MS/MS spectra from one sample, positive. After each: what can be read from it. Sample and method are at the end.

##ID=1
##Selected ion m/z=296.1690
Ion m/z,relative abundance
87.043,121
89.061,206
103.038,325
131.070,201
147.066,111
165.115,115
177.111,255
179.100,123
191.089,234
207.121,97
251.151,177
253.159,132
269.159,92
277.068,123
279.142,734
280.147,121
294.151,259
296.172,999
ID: Tentatively 1,4,7,10,13,16-hexaoxacyclooctadecan-2-one, O=C1COCCOCCOCCOCCOCCO1 (C12H22O7, [M+NH4]+). This scan alone may not settle the call. (p = 0.59). Retention time: 2.4 min.
Assigned peaks: 87.043 = C4H7O2+; 89.061 = C4H9O2+; 103.038 = C4H7O3+; 131.070 = C6H11O3+; 147.066 = C6H11O4+; 177.111 = C8H17O4+; 207.121 = C9H19O5+ (C3H7NO2 lost); 269.159 = C11H25O7+ (HCN lost); 279.142 = C12H23O7+ (NH3 lost); 296.172 = C12H26NO7+ (precursor)
Structure candidates for C12H22O7 [M+NH4]+, most likely first: 1,4,7,10,13,16-hexaoxacyclooctadecan-2-one, O=C1COCCOCCOCCOCCOCCO1, p=59%; something else, p=41%

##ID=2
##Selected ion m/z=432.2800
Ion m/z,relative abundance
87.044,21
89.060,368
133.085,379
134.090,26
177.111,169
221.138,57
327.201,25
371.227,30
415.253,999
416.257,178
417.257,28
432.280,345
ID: Likely Nonaethylene glycol, OCCOCCOCCOCCOCCOCCOCCOCCOCCO (C18H38O10, [M+NH4]+). Class: Organooxygen compounds. (p = 0.87). Retention time: 2.6 min.
Assigned peaks: 89.060 = C4H9O2+ (*CCOCCO); 133.085 = C6H13O3+ (*CCOCCOCCO); 177.111 = C8H17O4+ (*CCOCCOCCOCCO); 221.138 = C10H21O5+ (*CCOCCOCCOCCOCCO); 415.253 = C18H39O10+ (NH3 lost); 432.280 = C18H42NO10+ (precursor)
Structure candidates for C18H38O10 [M+NH4]+, most likely first: Nonaethylene glycol, OCCOCCOCCOCCOCCOCCOCCOCCOCCO, p=87%; something else, p=13%

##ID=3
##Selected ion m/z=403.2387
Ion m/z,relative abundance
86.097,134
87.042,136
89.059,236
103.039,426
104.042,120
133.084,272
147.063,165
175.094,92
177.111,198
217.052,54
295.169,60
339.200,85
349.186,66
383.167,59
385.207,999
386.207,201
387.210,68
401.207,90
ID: Probably not a sample metabolite as such: magnesium adduct ion, MgC14H36N4O6Na+. (p = 0.73). Retention time: 2.6 min.

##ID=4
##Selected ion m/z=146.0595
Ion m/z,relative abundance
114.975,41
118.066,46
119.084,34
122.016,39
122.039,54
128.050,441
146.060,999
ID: Ion formula C9H8NO+; adduct and structure open. This scan alone may not settle the call. (p = 0.94). Retention time: 2.5 min.
Assigned peaks: 128.050 = C9H6N+ (H2O lost); 146.060 = C9H8NO+ (precursor)

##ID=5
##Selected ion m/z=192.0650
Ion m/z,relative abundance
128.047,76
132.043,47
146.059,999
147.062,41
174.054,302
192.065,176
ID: Likely (2-oxo-2,3-dihydro-1H-indol-3-yl)acetic acid, O=C(O)CC1C(O)=Nc2ccccc21 (C10H9NO3, [M+H]+). Class: Indoles and derivatives. (p = 0.78). Retention time: 2.5 min.
Assigned peaks: 132.043 = C8H6NO+ (*C1C(O)=Nc2ccccc21); 146.059 = C9H8NO+ (CH2O2 lost); 174.054 = C10H8NO2+ (H2O lost); 192.065 = C10H10NO3+ (precursor)
Structure candidates for C10H9NO3 [M+H]+, most likely first: (2-oxo-2,3-dihydro-1H-indol-3-yl)acetic acid, O=C(O)CC1C(O)=Nc2ccccc21, p=78%; 4-hydroxy-1,2-dihydroquinoline-2-carboxylic acid, O=C(O)C1C=C(O)c2ccccc2N1, p=3%; something else, p=19%

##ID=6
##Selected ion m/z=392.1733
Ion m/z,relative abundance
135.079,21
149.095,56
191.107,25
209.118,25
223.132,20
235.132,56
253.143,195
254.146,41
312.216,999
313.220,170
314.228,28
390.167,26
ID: Precursor loses SO3 to 312.216. Tentative formulas, best first: C17H30NO7S+ (score 0.27, explains 71%). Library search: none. Retention time: 2.3 min.

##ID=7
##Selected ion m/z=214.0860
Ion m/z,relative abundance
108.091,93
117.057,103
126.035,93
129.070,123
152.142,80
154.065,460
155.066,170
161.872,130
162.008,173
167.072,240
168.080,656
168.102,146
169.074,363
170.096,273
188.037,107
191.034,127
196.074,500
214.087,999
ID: Likely formula C13H11NO2 ([M+H]+, ion C13H12NO2+). (p = 0.88). Retention time: 2.3 min.
Assigned peaks: 129.070 = C10H9+ (C3H3NO2 lost); 154.065 = C11H8N+ (C2H4O2 lost); 168.080 = C12H10N+ (CH2O2 lost); 170.096 = C12H12N+ (CO2 lost); 196.074 = C13H10NO+ (H2O lost); 214.087 = C13H12NO2+ (precursor)

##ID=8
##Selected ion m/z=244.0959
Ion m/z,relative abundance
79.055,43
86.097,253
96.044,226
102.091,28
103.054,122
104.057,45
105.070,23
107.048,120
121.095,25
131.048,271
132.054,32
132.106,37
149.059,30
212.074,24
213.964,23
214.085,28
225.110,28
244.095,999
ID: Ion formula probably C14H14NO3+. (p = 0.86). Retention time: 2.4 min.
Assigned peaks: 79.055 = C6H7+; 96.044 = C5H6NO+; 103.054 = C8H7+; 105.070 = C8H9+; 107.048 = C7H7O+; 131.048 = C9H7O+; 149.059 = C9H9O2+ (C5H5NO lost); 214.085 = C13H12NO2+ (CH2O lost); 244.095 = C14H14NO3+ (precursor)
Structure candidates for C14H14NO3 [M]+, most likely first: 2-(3-hydroxypyridin-1-ium-1-yl)-3-phenylpropanoate, O=C(O)C(Cc1ccccc1)[n+]1cccc(O)c1, p=30%; something else, p=70%

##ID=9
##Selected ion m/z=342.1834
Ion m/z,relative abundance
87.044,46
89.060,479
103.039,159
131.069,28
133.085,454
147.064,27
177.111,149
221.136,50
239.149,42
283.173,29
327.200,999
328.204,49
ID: Probably not a sample metabolite as such: magnesium adduct ion, MgC18H28N3S+. (p = 0.64). Retention time: 2.4 min.

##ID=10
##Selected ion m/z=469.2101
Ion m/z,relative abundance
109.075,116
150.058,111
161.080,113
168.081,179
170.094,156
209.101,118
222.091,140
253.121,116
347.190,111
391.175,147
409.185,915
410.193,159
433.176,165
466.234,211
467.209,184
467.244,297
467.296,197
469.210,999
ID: Small ions: 109.075 C6H9N2+. No formula scored well. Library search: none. Retention time: 2.6 min.

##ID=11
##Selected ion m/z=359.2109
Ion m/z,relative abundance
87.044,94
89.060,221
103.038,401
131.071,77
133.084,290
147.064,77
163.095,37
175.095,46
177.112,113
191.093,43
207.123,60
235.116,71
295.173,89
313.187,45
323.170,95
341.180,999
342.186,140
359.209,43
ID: Probably not a sample metabolite as such: magnesium adduct ion, MgC17H35O4S+. (p = 0.81). Retention time: 2.4 min.

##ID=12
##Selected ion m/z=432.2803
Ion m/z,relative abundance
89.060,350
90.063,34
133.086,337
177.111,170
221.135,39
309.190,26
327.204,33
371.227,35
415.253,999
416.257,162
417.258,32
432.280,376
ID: Likely Nonaethylene glycol, OCCOCCOCCOCCOCCOCCOCCOCCOCCO (C18H38O10, [M+NH4]+). Class: Organooxygen compounds. (p = 0.87). Retention time: 2.6 min.
Assigned peaks: 89.060 = C4H9O2+ (*CCOCCO); 133.086 = C6H13O3+ (*CCOCCOCCO); 177.111 = C8H17O4+ (*CCOCCOCCOCCO); 415.253 = C18H39O10+ (NH3 lost); 432.280 = C18H42NO10+ (precursor)
Structure candidates for C18H38O10 [M+NH4]+, most likely first: Nonaethylene glycol, OCCOCCOCCOCCOCCOCCOCCOCCOCCO, p=87%; something else, p=13%

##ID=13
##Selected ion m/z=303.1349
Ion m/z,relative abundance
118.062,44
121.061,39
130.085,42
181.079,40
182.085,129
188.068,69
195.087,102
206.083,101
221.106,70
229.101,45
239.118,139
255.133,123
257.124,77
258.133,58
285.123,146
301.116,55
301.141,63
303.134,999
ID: Ion formula probably C16H19N2O4+. (p = 0.59). Retention time: 2.4 min.
Assigned peaks: 121.061 = C3H9N2O3+; 130.085 = C6H12NO2+; 221.106 = C15H13N2+ (CH6O4 lost); 239.118 = C15H15N2O+ (CH2O2 + H2O lost); 285.123 = C16H17N2O3+ (H2O lost); 303.134 = C16H19N2O4+ (precursor)

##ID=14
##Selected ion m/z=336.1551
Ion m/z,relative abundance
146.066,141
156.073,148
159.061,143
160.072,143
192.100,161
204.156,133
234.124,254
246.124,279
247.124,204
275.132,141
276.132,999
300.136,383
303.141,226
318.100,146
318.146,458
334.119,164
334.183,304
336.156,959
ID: Likely formula C16H21N3O5 ([M+H]+, ion C16H22N3O5+). This scan alone may not settle the call. (p = 0.70). Retention time: 2.3 min.
Assigned peaks: 160.072 = C5H10N3O3+; 192.100 = C11H14NO2+; 246.124 = C13H16N3O2+ (C3H6O3 lost); 276.132 = C14H18N3O3+ (C2H4O2 lost); 300.136 = C16H18N3O3+ (2 H2O lost); 318.146 = C16H20N3O4+ (H2O lost); 336.156 = C16H22N3O5+ (precursor)

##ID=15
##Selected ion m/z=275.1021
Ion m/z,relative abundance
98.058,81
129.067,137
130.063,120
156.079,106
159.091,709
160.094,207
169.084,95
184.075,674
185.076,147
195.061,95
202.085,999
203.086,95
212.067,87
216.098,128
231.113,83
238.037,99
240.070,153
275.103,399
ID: Tentative formulas, best first: C14H15N2O4+ (score 0.62, explains 48%). Top candidate: [M+H]+ of C14H14N2O4. Under C14H15N2O4+: assigned ions: 231.113 C13H15N2O2+, 202.085 C12H12NO2+, 184.075 C12H10NO+, 159.091 C10H11N2+, 156.079 C11H10N+. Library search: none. Retention time: 2.5 min.

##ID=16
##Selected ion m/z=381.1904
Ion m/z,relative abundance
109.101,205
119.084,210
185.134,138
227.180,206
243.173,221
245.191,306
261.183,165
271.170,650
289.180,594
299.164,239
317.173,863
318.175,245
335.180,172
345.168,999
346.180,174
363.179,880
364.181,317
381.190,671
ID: Likely formula C20H28O7 ([M+H]+, ion C20H29O7+). (p = 0.82). Retention time: 2.6 min.
Assigned peaks: 109.101 = C8H13+; 227.180 = C17H23+; 243.173 = C17H23O+; 245.191 = C17H25O+; 261.183 = C17H25O2+; 271.170 = C18H23O2+; 289.180 = C18H25O3+ (C2H4O4 lost); 299.164 = C19H23O3+ (CH6O4 lost); 317.173 = C19H25O4+ (CH2O2 + H2O lost); 345.168 = C20H25O5+ (2 H2O lost); 363.179 = C20H27O6+ (H2O lost); 381.190 = C20H29O7+ (precursor)

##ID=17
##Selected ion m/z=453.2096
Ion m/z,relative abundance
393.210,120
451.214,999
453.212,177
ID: Ion formula C18H38KO10+; adduct and structure open. Another ion of the same compound would help confirm this. Much of the strong signal is not assigned to this ion. Retention time: 2.6 min.

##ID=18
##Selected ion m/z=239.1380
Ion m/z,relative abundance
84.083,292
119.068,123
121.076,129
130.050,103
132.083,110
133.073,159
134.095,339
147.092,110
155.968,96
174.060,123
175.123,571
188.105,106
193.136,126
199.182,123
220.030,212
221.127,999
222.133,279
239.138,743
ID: Likely formula C12H18N2O3 ([M+H]+, ion C12H19N2O3+). (p = 0.82). Retention time: 2.4 min.
Assigned peaks: 121.076 = C7H9N2+; 130.050 = C5H8NO3+; 134.095 = C9H12N+; 147.092 = C9H11N2+ (C3H8O3 lost); 175.123 = C11H15N2+ (CH2O2 + H2O lost); 221.127 = C12H17N2O2+ (H2O lost); 239.138 = C12H19N2O3+ (precursor)

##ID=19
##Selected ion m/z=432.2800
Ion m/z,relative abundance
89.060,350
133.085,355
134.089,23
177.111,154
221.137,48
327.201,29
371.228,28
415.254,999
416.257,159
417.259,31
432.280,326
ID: Likely Nonaethylene glycol, OCCOCCOCCOCCOCCOCCOCCOCCOCCO (C18H38O10, [M+NH4]+). Class: Organooxygen compounds. (p = 0.87). Retention time: 2.6 min.
Assigned peaks: 89.060 = C4H9O2+ (*CCOCCO); 133.085 = C6H13O3+ (*CCOCCOCCO); 177.111 = C8H17O4+ (*CCOCCOCCOCCO); 221.137 = C10H21O5+ (*CCOCCOCCOCCOCCO); 415.254 = C18H39O10+ (NH3 lost); 432.280 = C18H42NO10+ (precursor)
Structure candidates for C18H38O10 [M+NH4]+, most likely first: Nonaethylene glycol, OCCOCCOCCOCCOCCOCCOCCOCCOCCO, p=87%; something else, p=13%

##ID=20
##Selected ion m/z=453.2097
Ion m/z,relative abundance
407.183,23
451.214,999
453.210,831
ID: Ion formula C18H38KO10+; adduct and structure open. Another ion of the same compound would help confirm this. Retention time: 2.6 min.

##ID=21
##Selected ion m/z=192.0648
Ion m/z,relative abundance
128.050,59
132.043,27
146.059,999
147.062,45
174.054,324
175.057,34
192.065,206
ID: Likely (2-oxo-2,3-dihydro-1H-indol-3-yl)acetic acid, O=C(O)CC1C(O)=Nc2ccccc21 (C10H9NO3, [M+H]+). Class: Indoles and derivatives. (p = 0.78). Retention time: 2.5 min.
Assigned peaks: 128.050 = C9H6N+ (CH2O2 + H2O lost); 146.059 = C9H8NO+ (CH2O2 lost); 174.054 = C10H8NO2+ (H2O lost); 192.065 = C10H10NO3+ (precursor)
Structure candidates for C10H9NO3 [M+H]+, most likely first: (2-oxo-2,3-dihydro-1H-indol-3-yl)acetic acid, O=C(O)CC1C(O)=Nc2ccccc21, p=78%; 4-hydroxy-1,2-dihydroquinoline-2-carboxylic acid, O=C(O)C1C=C(O)c2ccccc2N1, p=3%; something else, p=19%

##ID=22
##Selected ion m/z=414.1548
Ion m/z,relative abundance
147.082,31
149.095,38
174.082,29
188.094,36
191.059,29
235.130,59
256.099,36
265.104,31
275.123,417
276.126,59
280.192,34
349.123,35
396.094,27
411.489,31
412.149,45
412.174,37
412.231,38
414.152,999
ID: No formula scored well. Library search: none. Retention time: 2.3 min.

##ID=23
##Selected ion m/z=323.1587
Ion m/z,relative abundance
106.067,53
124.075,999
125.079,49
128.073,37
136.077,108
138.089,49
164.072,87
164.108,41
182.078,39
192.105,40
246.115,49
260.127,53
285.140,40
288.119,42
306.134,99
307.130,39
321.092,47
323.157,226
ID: Ion formula probably C16H23N2O5+. This scan alone may not settle the call. (p = 0.79). Retention time: 2.6 min.
Assigned peaks: 124.075 = C7H10NO+; 260.127 = C15H18NO3+ (CH5NO2 lost); 306.134 = C16H20NO5+ (NH3 lost); 323.157 = C16H23N2O5+ (precursor)

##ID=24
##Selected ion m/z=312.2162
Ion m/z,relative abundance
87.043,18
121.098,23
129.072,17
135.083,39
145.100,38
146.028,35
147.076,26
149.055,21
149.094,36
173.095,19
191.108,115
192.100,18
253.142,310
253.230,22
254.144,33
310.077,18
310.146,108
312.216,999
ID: Ion formula probably C17H30NO4+. Retention time: 2.3 min.

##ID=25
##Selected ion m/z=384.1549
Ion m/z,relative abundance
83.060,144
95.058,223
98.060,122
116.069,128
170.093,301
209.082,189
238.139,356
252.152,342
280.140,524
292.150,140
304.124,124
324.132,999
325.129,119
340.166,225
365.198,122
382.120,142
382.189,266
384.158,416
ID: Precursor loses CO2 to 340.166, C2H4O2 to 324.132. Small ions: 116.069 C5H10NO2+. Tentative formulas, best first: C20H22N3O5+ (score 0.31, explains 70%). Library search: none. Retention time: 2.4 min.

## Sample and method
Source: Homo sapiens
Acquired on: maXis impact HD
Method: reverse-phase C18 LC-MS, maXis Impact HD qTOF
Extract: 90% ethanol-water
Material: stool (fecal swab)
Data set: American Gut Phase 1 - Metabolomics
